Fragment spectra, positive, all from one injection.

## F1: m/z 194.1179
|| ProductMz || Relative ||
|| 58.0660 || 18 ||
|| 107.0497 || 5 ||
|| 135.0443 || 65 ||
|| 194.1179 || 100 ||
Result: [M]+ of C11H16NO2; best candidate, uncertain: (4-carboxyphenyl)methyl-trimethylazanium, C[N+](C)(C)Cc1ccc(C(=O)O)cc1. (p = 0.58). Observed at 4 s.
Peak assignments: 58.0660 C3H8N+; 107.0497 C7H7O+ (C4H9NO lost); 135.0443 C8H7O2+ (C3H9N lost); 194.1179 C11H16NO2+ (precursor)
Candidates for C11H16NO2 [M]+, with the chance of each: (4-carboxyphenyl)methyl-trimethylazanium, C[N+](C)(C)Cc1ccc(C(=O)O)cc1, p=0.58; (3-carboxyphenyl)methyl-trimethylazanium, C[N+](C)(C)Cc1cccc(C(=O)O)c1, p=0.06; something else, p=0.36

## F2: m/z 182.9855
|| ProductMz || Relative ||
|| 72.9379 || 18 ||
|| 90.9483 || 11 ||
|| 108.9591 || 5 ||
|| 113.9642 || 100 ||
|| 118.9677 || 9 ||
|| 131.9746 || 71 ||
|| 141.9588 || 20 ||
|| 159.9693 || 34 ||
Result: Reads as inorganic or metal-containing ion. (p = 0.80). Observed at 4 s.

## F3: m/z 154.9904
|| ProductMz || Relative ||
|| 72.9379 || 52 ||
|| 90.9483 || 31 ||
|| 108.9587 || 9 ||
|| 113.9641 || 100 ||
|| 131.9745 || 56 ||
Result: Reads as inorganic or metal-containing ion. (p = 0.80). Observed at 11 s.

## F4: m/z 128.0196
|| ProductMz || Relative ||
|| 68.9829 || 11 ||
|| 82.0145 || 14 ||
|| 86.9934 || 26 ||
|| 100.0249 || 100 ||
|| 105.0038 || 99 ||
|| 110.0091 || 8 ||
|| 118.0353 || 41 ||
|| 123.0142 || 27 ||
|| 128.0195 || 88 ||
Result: Probably not a sample metabolite as such: magnesium adduct ion, MgC3H6NO3+. (p = 0.73). Observed at 14 s.

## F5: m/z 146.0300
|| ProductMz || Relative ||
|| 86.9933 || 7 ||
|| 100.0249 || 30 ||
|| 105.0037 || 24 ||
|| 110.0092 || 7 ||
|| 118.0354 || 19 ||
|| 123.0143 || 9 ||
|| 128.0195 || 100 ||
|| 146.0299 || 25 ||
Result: Probably not a sample metabolite as such: magnesium adduct ion, MgC3H8NO4+. (p = 0.95). Observed at 15 s.

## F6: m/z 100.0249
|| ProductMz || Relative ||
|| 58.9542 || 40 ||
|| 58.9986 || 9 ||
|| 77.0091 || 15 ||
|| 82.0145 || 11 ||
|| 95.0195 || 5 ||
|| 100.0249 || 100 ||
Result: Probably not a sample metabolite as such: magnesium adduct ion, MgC2H6NO2+. (p = 0.74). Observed at 15 s.

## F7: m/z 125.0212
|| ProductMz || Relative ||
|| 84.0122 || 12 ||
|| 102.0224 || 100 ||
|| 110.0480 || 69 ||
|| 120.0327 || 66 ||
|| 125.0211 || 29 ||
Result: Ion formula probably C4H6NaO3+. Possibly formed in the source. Observed at 19 s.

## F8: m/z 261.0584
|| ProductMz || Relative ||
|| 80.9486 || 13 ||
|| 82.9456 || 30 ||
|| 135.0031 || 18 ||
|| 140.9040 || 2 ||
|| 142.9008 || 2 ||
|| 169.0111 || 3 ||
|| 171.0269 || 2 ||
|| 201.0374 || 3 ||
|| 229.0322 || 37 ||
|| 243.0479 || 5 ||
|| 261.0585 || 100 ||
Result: C8H14NaO8+; most likely C8H14O8 as [M+Na]+. No structure assigned. Observed at 22 s.

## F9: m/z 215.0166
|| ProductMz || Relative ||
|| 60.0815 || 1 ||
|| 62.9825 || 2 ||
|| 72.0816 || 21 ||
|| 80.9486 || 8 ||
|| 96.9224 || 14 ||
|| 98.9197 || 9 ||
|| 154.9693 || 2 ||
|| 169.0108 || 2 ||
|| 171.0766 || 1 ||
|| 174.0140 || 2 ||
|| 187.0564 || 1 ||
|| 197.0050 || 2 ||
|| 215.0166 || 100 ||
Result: Ion formula C6H8NaO7+; adduct and structure open. Observed at 22 s.

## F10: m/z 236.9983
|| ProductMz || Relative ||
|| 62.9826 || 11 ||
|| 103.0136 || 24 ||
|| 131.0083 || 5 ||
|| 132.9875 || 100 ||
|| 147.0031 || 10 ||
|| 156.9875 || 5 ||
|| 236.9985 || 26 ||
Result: Formula candidates: C7H10O5PS+ (64% of fragment height); C8H10ClO4S+ (47% of fragment height). Observed at 23 s.

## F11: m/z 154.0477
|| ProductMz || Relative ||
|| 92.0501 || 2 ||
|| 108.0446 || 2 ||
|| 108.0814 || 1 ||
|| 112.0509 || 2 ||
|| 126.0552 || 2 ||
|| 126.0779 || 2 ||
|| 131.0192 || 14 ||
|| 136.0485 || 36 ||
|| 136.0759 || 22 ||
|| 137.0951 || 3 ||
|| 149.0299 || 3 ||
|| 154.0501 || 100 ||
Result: Unassigned. Observed at 25 s.

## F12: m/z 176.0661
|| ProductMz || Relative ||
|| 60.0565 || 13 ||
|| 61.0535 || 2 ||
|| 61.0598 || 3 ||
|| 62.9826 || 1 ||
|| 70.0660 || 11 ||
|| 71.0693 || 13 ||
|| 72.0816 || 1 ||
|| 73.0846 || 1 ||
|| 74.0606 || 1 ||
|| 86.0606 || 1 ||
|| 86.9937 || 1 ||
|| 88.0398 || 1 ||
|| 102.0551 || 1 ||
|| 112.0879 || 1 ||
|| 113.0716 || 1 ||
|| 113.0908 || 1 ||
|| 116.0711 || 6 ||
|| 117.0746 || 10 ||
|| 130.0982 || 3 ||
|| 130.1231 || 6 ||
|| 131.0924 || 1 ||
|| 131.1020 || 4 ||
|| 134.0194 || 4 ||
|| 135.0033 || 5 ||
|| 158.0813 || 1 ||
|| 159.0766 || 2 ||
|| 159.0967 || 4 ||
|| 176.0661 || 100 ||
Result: Losses from the precursor: C3H6 to 134.0194. By mass alone: 113.0716 C5H9N2O+, 88.0398 C3H6NO2+, 74.0606 C3H8NO+. Observed at 25 s.

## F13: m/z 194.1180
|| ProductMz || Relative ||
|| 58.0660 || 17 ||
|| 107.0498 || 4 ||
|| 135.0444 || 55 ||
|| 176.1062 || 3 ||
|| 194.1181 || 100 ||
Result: [M]+ of C11H16NO2; best candidate, uncertain: (4-carboxyphenyl)methyl-trimethylazanium, C[N+](C)(C)Cc1ccc(C(=O)O)cc1. (p = 0.57). Observed at 28 s.
Peak assignments: 58.0660 C3H8N+; 107.0498 C7H7O+ (C4H9NO lost); 135.0444 C8H7O2+ (C3H9N lost); 194.1181 C11H16NO2+ (precursor)
Candidates for C11H16NO2 [M]+, with the chance of each: (4-carboxyphenyl)methyl-trimethylazanium, C[N+](C)(C)Cc1ccc(C(=O)O)cc1, p=0.57; (3-carboxyphenyl)methyl-trimethylazanium, C[N+](C)(C)Cc1cccc(C(=O)O)c1, p=0.06; something else, p=0.37

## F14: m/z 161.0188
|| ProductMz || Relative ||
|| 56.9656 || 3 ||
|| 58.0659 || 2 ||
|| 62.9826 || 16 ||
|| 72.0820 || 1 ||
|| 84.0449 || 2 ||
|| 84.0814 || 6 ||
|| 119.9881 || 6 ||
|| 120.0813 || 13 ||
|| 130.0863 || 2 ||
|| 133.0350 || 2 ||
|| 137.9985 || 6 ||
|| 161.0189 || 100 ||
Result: Not annotated. Observed at 28 s.

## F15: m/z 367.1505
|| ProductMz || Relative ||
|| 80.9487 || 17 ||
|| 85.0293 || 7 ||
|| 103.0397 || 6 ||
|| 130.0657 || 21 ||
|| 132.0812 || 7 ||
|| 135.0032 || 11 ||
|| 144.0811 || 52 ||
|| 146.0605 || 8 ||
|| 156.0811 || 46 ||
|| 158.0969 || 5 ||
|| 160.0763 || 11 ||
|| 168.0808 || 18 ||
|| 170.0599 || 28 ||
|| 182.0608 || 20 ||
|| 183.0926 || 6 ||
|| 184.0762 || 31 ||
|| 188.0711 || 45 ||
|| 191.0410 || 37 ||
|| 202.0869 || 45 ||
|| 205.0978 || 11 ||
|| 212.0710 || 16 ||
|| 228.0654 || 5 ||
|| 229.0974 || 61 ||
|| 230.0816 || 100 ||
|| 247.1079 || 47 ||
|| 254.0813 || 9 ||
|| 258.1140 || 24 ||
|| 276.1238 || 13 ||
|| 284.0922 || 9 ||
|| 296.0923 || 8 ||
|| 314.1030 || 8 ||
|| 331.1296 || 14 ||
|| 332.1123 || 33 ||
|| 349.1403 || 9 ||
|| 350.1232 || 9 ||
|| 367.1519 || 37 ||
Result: Losses from the precursor: 2 H2O to 331.1296, C6H10O5 to 205.0978. Formula candidates: C17H23N2O7+ (74% of fragment height). The first would be C17H22N2O7 as [M+H]+. Assuming C17H23N2O7+: peaks explained: 349.1403 C17H21N2O6+, 331.1296 C17H19N2O5+, 314.1030 C17H16NO5+, 296.0923 C17H14NO4+, 284.0922 C16H14NO4+, 276.1238 C15H18NO4+, 258.1140 C15H16NO3+, 254.0813 C15H12NO3+, 247.1079 C13H15N2O3+, 230.0816 C13H12NO3+, 229.0974 C13H13N2O2+, 205.0978 C11H13N2O2+, 202.0869 C12H12NO2+, 188.0711 C11H10NO2+, 184.0762 C12H10NO+, 183.0926 C12H11N2+, 182.0608 C12H8NO+, 170.0599 C11H8NO+, 168.0808 C12H10N+, 160.0763 C10H10NO+, 158.0969 C11H12N+, 156.0811 C11H10N+, 146.0605 C9H8NO+, 144.0811 C10H10N+, 132.0812 C9H10N+, 130.0657 C9H8N+, 103.0397 C4H7O3+, 85.0293 C4H5O2+. Observed at 29 s.

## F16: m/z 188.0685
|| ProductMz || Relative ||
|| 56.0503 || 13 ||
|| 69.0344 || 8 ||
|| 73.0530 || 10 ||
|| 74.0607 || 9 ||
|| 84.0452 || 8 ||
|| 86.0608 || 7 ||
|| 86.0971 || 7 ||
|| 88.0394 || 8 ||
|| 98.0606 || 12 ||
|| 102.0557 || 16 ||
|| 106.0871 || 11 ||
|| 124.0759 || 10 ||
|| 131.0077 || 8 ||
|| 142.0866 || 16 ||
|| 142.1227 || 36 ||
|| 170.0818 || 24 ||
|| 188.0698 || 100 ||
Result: Ion formula probably C9H11NNaO2+. This ion alone may not settle the call. Observed at 30 s.

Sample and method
Source: Homo sapiens
MS platform: Q Exactive
Clinical group: healthy
Method: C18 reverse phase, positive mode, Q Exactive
Extract: methanol-water (4:1)
Material: cerebrospinal fluid
Data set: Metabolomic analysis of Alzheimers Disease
